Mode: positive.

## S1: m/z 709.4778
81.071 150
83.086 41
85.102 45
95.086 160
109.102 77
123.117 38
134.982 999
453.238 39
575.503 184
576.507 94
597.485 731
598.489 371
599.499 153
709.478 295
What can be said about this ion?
[M+Na]+ of C38H71O8P; a weak lead is CCCCCC=CCC=CCCCCCCCCCC(=O)OC(COC(=O)CCCCCCCCCCCCC)COP(=O)(O)OC or something close to it. Observed at 449 s.
Possible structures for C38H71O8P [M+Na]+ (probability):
- CCCCCC=CCC=CCCCCCCCC(=O)OC(COC(=O)CCCCCCCCCCCCCCC)COP(=O)(O)OC, p=0.21
- CCCC=CCC=CCCCCCCCC(=O)OC(COC(=O)CCCCCCCCCCCCCCCCC)COP(=O)(O)OC, p=0.04
- CCCCCC=CCC=CCCCCCCCCCC(=O)OC(COC(=O)CCCCCCCCCCCCC)COP(=O)(O)OC, p=0.03
- CCCCCCC=CCC=CCCCCCCCC(=O)OC(COC(=O)CCCCCCCCCCCCCC)COP(=O)(O)OC, p=0.03
- something else, p=0.69
Fragment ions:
- 709.478 precursor
- 134.982 CH5NaO4P+
- 109.102 C8H13+
- 95.086 C7H11+
- 85.102 C6H13+
- 83.086 C6H11+
- 81.071 C6H9+

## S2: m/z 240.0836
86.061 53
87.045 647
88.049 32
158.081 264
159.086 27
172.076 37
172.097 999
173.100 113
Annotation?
Ion C9H15NNaO5+, likely [M+Na]+ of C9H15NO5; structure open. Another ion of the same compound would help confirm this. Observed at 450 s.
Fragment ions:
- 172.097 C8H14NO3+ loss of CHNaO2
- 158.081 C7H12NO3+ loss of C2H3NaO2
- 87.045 C4H7O2+ loss of C5H8NNaO3
- 86.061 C4H8NO+ loss of C5H7NaO4

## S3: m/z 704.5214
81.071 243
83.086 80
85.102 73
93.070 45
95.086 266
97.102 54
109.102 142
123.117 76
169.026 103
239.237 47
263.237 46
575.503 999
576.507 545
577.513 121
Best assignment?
Ion C38H75NO8P+, likely [M+NH4]+ of C38H71O8P; structure open. Observed at 450 s.
Possible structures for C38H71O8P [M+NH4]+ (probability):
- CCCCCC=CCC=CCCCCCCCC(=O)OC(COC(=O)CCCCCCCCCCCCCCC)COP(=O)(O)OC, p=0.30
- CCCCCC=CCC=CCCCCCCCC(=O)OCC(COP(=O)(O)OC)OC(=O)CCCCCCCCCCCCCCC (in silico), p=0.04
- something else, p=0.66
Fragment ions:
- 575.503 C37H67O4+ loss of CH8NO4P
- 263.237 C18H31O+
- 239.237 C16H31O+
- 169.026 C4H10O5P+
- 123.117 C9H15+
- 109.102 C8H13+
- 97.102 C7H13+
- 95.086 C7H11+
- 93.070 C7H9+
- 85.102 C6H13+
- 83.086 C6H11+
- 81.071 C6H9+

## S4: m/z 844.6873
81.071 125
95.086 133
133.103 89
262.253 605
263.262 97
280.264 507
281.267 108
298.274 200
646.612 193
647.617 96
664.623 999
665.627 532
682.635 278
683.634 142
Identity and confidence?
A weak lead: HexCer 42:1;O4, C48H93NO10, [M+H]+. Observed at 450 s.
Fragment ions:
- 683.634 C46H83O3+ loss of C2H11NO7
- 682.635 C42H84NO5+ loss of C6H10O5
- 665.627 C46H81O2+ loss of C2H13NO8
- 664.623 C42H82NO4+ loss of C6H12O6
- 646.612 C42H80NO3+ loss of C6H14O7
- 298.274 C18H36NO2+
- 280.264 C18H34NO+
- 262.253 C18H32N+
- 95.086 C7H11+

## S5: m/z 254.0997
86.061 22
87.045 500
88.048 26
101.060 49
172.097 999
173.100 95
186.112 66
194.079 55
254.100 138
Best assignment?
Tentatively 2-[acetyl(2-acetyloxyethyl)amino]ethyl acetate, CC(=O)OCCN(CCOC(C)=O)C(C)=O (C10H17NO5, [M+Na]+). Observed at 451 s.
Possible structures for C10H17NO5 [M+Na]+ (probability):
- 2-[acetyl(2-acetyloxyethyl)amino]ethyl acetate, CC(=O)OCCN(CCOC(C)=O)C(C)=O, p=0.65
- something else, p=0.35
Fragment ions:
- 254.100 precursor
- 194.079 C8H13NNaO3+ loss of C2H4O2
- 186.112 C9H16NO3+ loss of CHNaO2
- 172.097 C8H14NO3+ loss of C2H3NaO2
- 101.060 C5H9O2+ loss of C5H8NNaO3
- 87.045 C4H7O2+ loss of C6H10NNaO3

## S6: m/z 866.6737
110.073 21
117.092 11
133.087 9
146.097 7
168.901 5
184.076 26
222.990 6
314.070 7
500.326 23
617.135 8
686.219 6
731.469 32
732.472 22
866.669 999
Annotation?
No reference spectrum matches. No formula scored well. By mass alone: 146.097 C10H12N+, 133.087 C6H13O3+, 117.092 C6H13O2+. Commonly read as 133.087 (polyethylene glycol unit), though other structures fit. Observed at 451 s.

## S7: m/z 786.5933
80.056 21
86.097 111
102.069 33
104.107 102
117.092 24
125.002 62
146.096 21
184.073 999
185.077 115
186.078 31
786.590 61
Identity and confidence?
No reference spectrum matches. No formula scored well. By mass alone: 104.107 C5H14NO+, 86.097 C5H12N+. Observed at 452 s.

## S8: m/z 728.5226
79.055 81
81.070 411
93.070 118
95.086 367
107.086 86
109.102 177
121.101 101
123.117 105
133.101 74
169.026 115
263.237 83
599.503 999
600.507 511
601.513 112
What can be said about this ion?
[M+NH4]+ of C40H71O8P; probably CCCCCC=CCC=CCCCCCCCC(=O)OCC(COP(=O)(O)OC)OC(=O)CCCCCCCC=CCC=CCCCCC or a near isomer. Observed at 452 s.
Possible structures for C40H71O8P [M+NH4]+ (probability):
- CCCCCC=CCC=CCCCCCCCC(=O)OCC(COP(=O)(O)OC)OC(=O)CCCCCCCC=CCC=CCCCCC, p=0.72
- CCC=CCC=CCC=CCCCCCCCCCC(=O)OC(COC(=O)CCCCCCCC=CCCCCCC)COP(=O)(O)OC, p=0.03
- something else, p=0.25
Fragment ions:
- 599.503 C39H67O4+ loss of CH8NO4P
- 263.237 C18H31O+
- 169.026 C4H10O5P+
- 133.101 C10H13+
- 123.117 C9H15+
- 121.101 C9H13+
- 109.102 C8H13+
- 107.086 C8H11+
- 95.086 C7H11+
- 93.070 C7H9+
- 81.070 C6H9+
- 79.055 C6H7+

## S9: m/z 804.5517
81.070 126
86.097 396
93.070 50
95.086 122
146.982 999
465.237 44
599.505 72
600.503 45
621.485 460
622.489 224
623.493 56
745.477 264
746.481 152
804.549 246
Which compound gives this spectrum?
A weak lead: PC 36:4, C44H80NO8P, [M+Na]+. Observed at 453 s.
Fragment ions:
- 804.549 precursor
- 745.477 C41H71NaO8P+ loss of C3H9N
- 146.982 C2H5NaO4P+
- 95.086 C7H11+
- 93.070 C7H9+
- 86.097 C5H12N+
- 81.070 C6H9+

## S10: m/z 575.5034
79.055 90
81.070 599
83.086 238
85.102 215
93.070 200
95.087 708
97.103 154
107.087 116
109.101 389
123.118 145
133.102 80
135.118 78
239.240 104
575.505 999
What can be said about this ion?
Tentative composition C37H67O4+. This spectrum alone may not be enough to confirm it. Observed at 453 s.
Fragment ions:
- 575.505 precursor
- 135.118 C10H15+
- 133.102 C10H13+
- 109.101 C8H13+
- 93.070 C7H9+
- 85.102 C6H13+
- 83.086 C6H11+
- 81.070 C6H9+
- 79.055 C6H7+

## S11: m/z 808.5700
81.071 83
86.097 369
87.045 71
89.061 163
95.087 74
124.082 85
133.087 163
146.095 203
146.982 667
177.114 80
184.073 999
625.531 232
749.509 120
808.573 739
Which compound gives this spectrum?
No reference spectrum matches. No formula scored well. By mass alone: 95.087 C7H11+, 87.045 C4H7O2+, 86.097 C5H12N+. Observed at 454 s.

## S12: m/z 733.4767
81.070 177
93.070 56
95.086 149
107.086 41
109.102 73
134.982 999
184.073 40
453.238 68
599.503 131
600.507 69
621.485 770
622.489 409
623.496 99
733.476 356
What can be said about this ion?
[M+Na]+ of C40H71O8P; a weak lead is CCCCCC=CCC=CCCCCCCCC(=O)OCC(COP(=O)(O)OC)OC(=O)CCCCCCCC=CCC=CCCCCC or something close to it. A better scan would help confirm this. Observed at 454 s.
Possible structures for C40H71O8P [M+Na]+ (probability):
- CCCCCC=CCC=CCCCCCCCC(=O)OCC(COP(=O)(O)OC)OC(=O)CCCCCCCC=CCC=CCCCCC, p=0.58
- CCC=CCC=CCC=CCCCCCCCCCC(=O)OC(COC(=O)CCCCCCCC=CCCCCCC)COP(=O)(O)OC, p=0.03
- something else, p=0.39
Fragment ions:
- 733.476 precursor
- 453.238 C22H39NaO6P+
- 134.982 CH5NaO4P+
- 109.102 C8H13+
- 107.086 C8H11+
- 95.086 C7H11+
- 93.070 C7H9+
- 81.070 C6H9+

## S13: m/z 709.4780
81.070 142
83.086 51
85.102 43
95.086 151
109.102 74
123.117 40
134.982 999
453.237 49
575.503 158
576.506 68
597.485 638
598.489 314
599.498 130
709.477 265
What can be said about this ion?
[M+Na]+ of C38H71O8P; a weak lead is CCCCCC=CCC=CCCCCCCCCCC(=O)OC(COC(=O)CCCCCCCCCCCCC)COP(=O)(O)OC or something close to it. Observed at 455 s.
Possible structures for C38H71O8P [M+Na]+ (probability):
- CCCCCC=CCC=CCCCCCCCC(=O)OC(COC(=O)CCCCCCCCCCCCCCC)COP(=O)(O)OC, p=0.21
- CCCC=CCC=CCCCCCCCC(=O)OC(COC(=O)CCCCCCCCCCCCCCCCC)COP(=O)(O)OC, p=0.04
- CCCCCC=CCC=CCCCCCCCCCC(=O)OC(COC(=O)CCCCCCCCCCCCC)COP(=O)(O)OC, p=0.03
- CCCCCCC=CCC=CCCCCCCCC(=O)OC(COC(=O)CCCCCCCCCCCCCC)COP(=O)(O)OC, p=0.03
- something else, p=0.69
Fragment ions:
- 709.477 precursor
- 453.237 C22H39NaO6P+
- 134.982 CH5NaO4P+
- 123.117 C9H15+
- 109.102 C8H13+
- 95.086 C7H11+
- 85.102 C6H13+
- 83.086 C6H11+
- 81.070 C6H9+

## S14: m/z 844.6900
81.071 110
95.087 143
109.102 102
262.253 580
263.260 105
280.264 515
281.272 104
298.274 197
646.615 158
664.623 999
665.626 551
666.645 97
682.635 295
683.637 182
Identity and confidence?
A weak lead: HexCer 42:1;O4, C48H93NO10, [M+H]+. Observed at 456 s.
Fragment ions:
- 683.637 C46H83O3+ loss of C2H11NO7
- 682.635 C42H84NO5+ loss of C6H10O5
- 666.645 C42H84NO4+ loss of C6H10O6
- 665.626 C46H81O2+ loss of C2H13NO8
- 664.623 C42H82NO4+ loss of C6H12O6
- 646.615 C42H80NO3+ loss of C6H14O7
- 298.274 C18H36NO2+
- 280.264 C18H34NO+
- 262.253 C18H32N+
- 109.102 C8H13+
- 81.071 C6H9+

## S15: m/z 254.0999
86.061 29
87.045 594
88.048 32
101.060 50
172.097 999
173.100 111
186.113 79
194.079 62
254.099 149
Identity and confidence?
Tentatively 2-[acetyl(2-acetyloxyethyl)amino]ethyl acetate, CC(=O)OCCN(CCOC(C)=O)C(C)=O (C10H17NO5, [M+Na]+). Likely class: Carboxylic acids and derivatives. Observed at 457 s.
Possible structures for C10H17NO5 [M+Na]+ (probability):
- 2-[acetyl(2-acetyloxyethyl)amino]ethyl acetate, CC(=O)OCCN(CCOC(C)=O)C(C)=O, p=0.65
- something else, p=0.35
Fragment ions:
- 254.099 precursor
- 194.079 C8H13NNaO3+ loss of C2H4O2
- 186.113 C9H16NO3+ loss of CHNaO2
- 172.097 C8H14NO3+ loss of C2H3NaO2
- 101.060 C5H9O2+ loss of C5H8NNaO3
- 87.045 C4H7O2+ loss of C6H10NNaO3

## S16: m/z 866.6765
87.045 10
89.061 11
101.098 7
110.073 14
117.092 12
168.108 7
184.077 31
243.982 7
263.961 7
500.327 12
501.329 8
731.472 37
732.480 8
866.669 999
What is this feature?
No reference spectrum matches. No formula scored well. By mass alone: 117.092 C6H13O2+, 89.061 C4H9O2+, 87.045 C4H7O2+. Commonly read as 89.061 (polyethylene glycol unit), though other structures fit. Observed at 457 s.

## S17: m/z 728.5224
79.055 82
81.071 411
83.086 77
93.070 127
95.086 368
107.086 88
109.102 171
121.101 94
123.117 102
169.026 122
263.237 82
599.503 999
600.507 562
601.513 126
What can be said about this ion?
[M+NH4]+ of C40H71O8P; probably CCCCCC=CCC=CCCCCCCCC(=O)OCC(COP(=O)(O)OC)OC(=O)CCCCCCCC=CCC=CCCCCC or a near isomer. Observed at 459 s.
Possible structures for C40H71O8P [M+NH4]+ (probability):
- CCCCCC=CCC=CCCCCCCCC(=O)OCC(COP(=O)(O)OC)OC(=O)CCCCCCCC=CCC=CCCCCC, p=0.72
- CCC=CCC=CCC=CCCCCCCCCCC(=O)OC(COC(=O)CCCCCCCC=CCCCCCC)COP(=O)(O)OC, p=0.03
- something else, p=0.25
Fragment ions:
- 599.503 C39H67O4+ loss of CH8NO4P
- 263.237 C18H31O+
- 169.026 C4H10O5P+
- 123.117 C9H15+
- 121.101 C9H13+
- 109.102 C8H13+
- 107.086 C8H11+
- 95.086 C7H11+
- 93.070 C7H9+
- 83.086 C6H11+
- 81.071 C6H9+
- 79.055 C6H7+

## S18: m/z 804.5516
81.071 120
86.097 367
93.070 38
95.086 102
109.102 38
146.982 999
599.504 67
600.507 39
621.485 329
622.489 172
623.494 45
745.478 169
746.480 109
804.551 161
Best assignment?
A weak lead: PC 36:4, C44H80NO8P, [M+Na]+. Observed at 459 s.
Fragment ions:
- 804.551 precursor
- 746.480 C40H70NNaO8P+ loss of C4H10
- 745.478 C41H71NaO8P+ loss of C3H9N
- 146.982 C2H5NaO4P+
- 95.086 C7H11+
- 86.097 C5H12N+
- 81.071 C6H9+

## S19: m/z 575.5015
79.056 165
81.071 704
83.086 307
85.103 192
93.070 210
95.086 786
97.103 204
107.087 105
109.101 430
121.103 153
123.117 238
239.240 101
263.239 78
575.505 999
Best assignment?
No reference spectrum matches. Tentative formulas, best first: C37H67O4+ (63% of fragment height). By mass alone: 123.117 C9H15+, 109.101 C8H13+, 95.086 C7H11+, 93.070 C7H9+, 83.086 C6H11+, 81.071 C6H9+. Observed at 459 s.

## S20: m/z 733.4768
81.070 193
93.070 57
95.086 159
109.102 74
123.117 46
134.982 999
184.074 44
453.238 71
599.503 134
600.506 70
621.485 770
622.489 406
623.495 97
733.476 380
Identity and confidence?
[M+Na]+ of C40H71O8P; a weak lead is CCCCCC=CCC=CCCCCCCCC(=O)OCC(COP(=O)(O)OC)OC(=O)CCCCCCCC=CCC=CCCCCC or something close to it. A better scan would help confirm this. Observed at 460 s.
Possible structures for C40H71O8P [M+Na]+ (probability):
- CCCCCC=CCC=CCCCCCCCC(=O)OCC(COP(=O)(O)OC)OC(=O)CCCCCCCC=CCC=CCCCCC, p=0.58
- CCC=CCC=CCC=CCCCCCCCCCC(=O)OC(COC(=O)CCCCCCCC=CCCCCCC)COP(=O)(O)OC, p=0.03
- something else, p=0.39
Fragment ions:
- 733.476 precursor
- 453.238 C22H39NaO6P+
- 134.982 CH5NaO4P+
- 123.117 C9H15+
- 109.102 C8H13+
- 95.086 C7H11+
- 93.070 C7H9+
- 81.070 C6H9+

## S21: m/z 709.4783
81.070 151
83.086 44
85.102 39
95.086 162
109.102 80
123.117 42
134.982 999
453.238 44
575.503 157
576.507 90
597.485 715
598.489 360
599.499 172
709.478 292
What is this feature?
[M+Na]+ of C38H71O8P; a weak lead is CCCCCC=CCC=CCCCCCCCCCC(=O)OC(COC(=O)CCCCCCCCCCCCC)COP(=O)(O)OC or something close to it. Observed at 461 s.
Possible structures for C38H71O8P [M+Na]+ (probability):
- CCCCCC=CCC=CCCCCCCCC(=O)OC(COC(=O)CCCCCCCCCCCCCCC)COP(=O)(O)OC, p=0.21
- CCCC=CCC=CCCCCCCCC(=O)OC(COC(=O)CCCCCCCCCCCCCCCCC)COP(=O)(O)OC, p=0.04
- CCCCCC=CCC=CCCCCCCCCCC(=O)OC(COC(=O)CCCCCCCCCCCCC)COP(=O)(O)OC, p=0.03
- CCCCCCC=CCC=CCCCCCCCC(=O)OC(COC(=O)CCCCCCCCCCCCCC)COP(=O)(O)OC, p=0.03
- something else, p=0.69
Fragment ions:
- 709.478 precursor
- 453.238 C22H39NaO6P+
- 134.982 CH5NaO4P+
- 123.117 C9H15+
- 109.102 C8H13+
- 95.086 C7H11+
- 83.086 C6H11+
- 81.070 C6H9+

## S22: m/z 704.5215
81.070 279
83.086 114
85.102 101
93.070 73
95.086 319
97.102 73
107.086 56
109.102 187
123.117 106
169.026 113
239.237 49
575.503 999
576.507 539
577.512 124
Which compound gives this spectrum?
Ion C38H75NO8P+, likely [M+NH4]+ of C38H71O8P; structure open. Observed at 462 s.
Possible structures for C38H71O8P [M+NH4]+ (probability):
- CCCCCC=CCC=CCCCCCCCC(=O)OC(COC(=O)CCCCCCCCCCCCCCC)COP(=O)(O)OC, p=0.30
- CCCCCC=CCC=CCCCCCCCC(=O)OCC(COP(=O)(O)OC)OC(=O)CCCCCCCCCCCCCCC (in silico), p=0.04
- something else, p=0.66
Fragment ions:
- 575.503 C37H67O4+ loss of CH8NO4P
- 239.237 C16H31O+
- 169.026 C4H10O5P+
- 123.117 C9H15+
- 109.102 C8H13+
- 107.086 C8H11+
- 97.102 C7H13+
- 95.086 C7H11+
- 93.070 C7H9+
- 85.102 C6H13+
- 83.086 C6H11+
- 81.070 C6H9+

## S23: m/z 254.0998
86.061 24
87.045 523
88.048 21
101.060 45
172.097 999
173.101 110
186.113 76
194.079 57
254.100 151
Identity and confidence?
Tentatively 2-[acetyl(2-acetyloxyethyl)amino]ethyl acetate, CC(=O)OCCN(CCOC(C)=O)C(C)=O (C10H17NO5, [M+Na]+). Observed at 463 s.
Possible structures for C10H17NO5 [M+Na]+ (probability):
- 2-[acetyl(2-acetyloxyethyl)amino]ethyl acetate, CC(=O)OCCN(CCOC(C)=O)C(C)=O, p=0.65
- something else, p=0.35
Fragment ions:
- 254.100 precursor
- 194.079 C8H13NNaO3+ loss of C2H4O2
- 186.113 C9H16NO3+ loss of CHNaO2
- 172.097 C8H14NO3+ loss of C2H3NaO2
- 101.060 C5H9O2+ loss of C5H8NNaO3
- 87.045 C4H7O2+ loss of C6H10NNaO3

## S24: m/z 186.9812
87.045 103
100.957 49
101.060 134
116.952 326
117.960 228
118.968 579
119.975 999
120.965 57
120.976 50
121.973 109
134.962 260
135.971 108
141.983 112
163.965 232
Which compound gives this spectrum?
Reads as inorganic or metal-containing ion. Observed at 469 s.

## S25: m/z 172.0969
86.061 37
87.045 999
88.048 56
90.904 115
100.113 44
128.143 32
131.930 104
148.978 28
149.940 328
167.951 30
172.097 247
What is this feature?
Tentative composition C8H14NO3+. Observed at 470 s.
Fragment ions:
- 172.097 precursor
- 100.113 C6H14N+ loss of C2O3
- 87.045 C4H7O2+ loss of C4H7NO

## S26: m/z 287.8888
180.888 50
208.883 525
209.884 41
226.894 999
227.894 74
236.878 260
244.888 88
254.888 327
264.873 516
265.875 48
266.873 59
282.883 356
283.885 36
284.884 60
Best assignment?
Reads as inorganic or metal-containing ion. Observed at 471 s.

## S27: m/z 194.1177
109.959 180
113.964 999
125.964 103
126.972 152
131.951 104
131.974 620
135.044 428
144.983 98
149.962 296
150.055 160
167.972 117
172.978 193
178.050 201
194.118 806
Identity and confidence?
Tentative composition C11H16NO2+. Some main peaks are unassigned, so the spectrum may be mixed. Observed at 473 s.

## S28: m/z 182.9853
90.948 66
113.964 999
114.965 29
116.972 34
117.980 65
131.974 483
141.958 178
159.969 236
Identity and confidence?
Reads as inorganic or metal-containing ion. Observed at 473 s.

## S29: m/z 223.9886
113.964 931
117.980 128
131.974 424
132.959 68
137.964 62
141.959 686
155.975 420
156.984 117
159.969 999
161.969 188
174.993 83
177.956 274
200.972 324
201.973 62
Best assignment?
Reads as inorganic or metal-containing ion. Observed at 473 s.

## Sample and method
Species: Zea mays
Instrument: Q-Exactive
This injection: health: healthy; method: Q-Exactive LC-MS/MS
Dataset: 3D-Maize I
